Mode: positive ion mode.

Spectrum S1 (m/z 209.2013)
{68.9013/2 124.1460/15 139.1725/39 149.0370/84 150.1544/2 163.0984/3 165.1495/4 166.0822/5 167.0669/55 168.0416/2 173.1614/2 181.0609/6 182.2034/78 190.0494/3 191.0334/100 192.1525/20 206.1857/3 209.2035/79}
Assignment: The ion is C13H25N2+. A better scan would help confirm this. Some main peaks are unassigned, so the spectrum may be mixed. RT = 24.4 min

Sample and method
MS platform: LTQ Velos ETD
Method: LC-MS/MS lipidomics, positive mode
Run type: pooled QC
Title: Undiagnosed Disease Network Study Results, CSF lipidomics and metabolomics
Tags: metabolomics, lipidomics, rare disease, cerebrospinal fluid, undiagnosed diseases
